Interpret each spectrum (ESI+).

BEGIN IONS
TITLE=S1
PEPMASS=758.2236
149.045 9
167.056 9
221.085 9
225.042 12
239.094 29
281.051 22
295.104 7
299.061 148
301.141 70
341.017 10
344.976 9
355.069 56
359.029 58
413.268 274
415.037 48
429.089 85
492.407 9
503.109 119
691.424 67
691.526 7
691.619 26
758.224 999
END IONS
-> Reads as siloxane background ion. A better scan would help confirm this. Observed at 512 s.

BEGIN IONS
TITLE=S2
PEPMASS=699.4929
120.967 14
222.088 14
239.100 32
240.101 12
279.089 24
301.141 164
338.223 14
338.343 27
352.268 12
352.360 37
366.265 179
370.127 17
415.211 22
415.249 15
432.280 40
473.264 41 C22H43NaO7P+
478.310 15
478.392 597
579.538 178
601.519 277 C37H70NaO4+ loss of H3PO4
650.601 20
699.497 999 C37H73NaO8P+ (precursor)
END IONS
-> Likely the lipid PA 34:0 (C37H73O8P, [M+Na]+). Observed at 514 s.

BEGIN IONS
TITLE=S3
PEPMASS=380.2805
60.082 46
102.128 999 C6H16N+
149.022 108
150.026 99
151.028 147
176.027 17
195.124 23
205.095 17
207.092 27
218.078 11
239.164 13
281.166 62
289.200 23
292.973 15
307.203 15
317.117 21
317.190 15
324.195 39
324.234 27
324.278 10
324.331 74
380.281 91 C22H38NO4+ (precursor)
END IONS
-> Ion formula probably C22H38NO4+. A better scan would help confirm this. Observed at 516 s.
Possible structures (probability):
CCCCCCNC(=O)OOC(C)Oc1ccc(C(C(C)C)C(C)C)cc1 as [M+H]+: 0.07
CCC(C)(C)C(O)(C(=O)OCC[N+](CC)(CC)CC)c1ccc(OC)cc1 as [M]+: 0.04
something else: 0.89

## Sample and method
Source: Mus musculus
Run details: material: retinal tissue; time: 1 year old; genotype: Abca1/Abcg1 double knockout, rod specific
Title: Metabolomics Workbench ST000682 - GNPS - Retinal tissue knockout to study efflux of cholesterol (AGCA1/G1 double KO - TY and LysM cre) - part II
MassIVE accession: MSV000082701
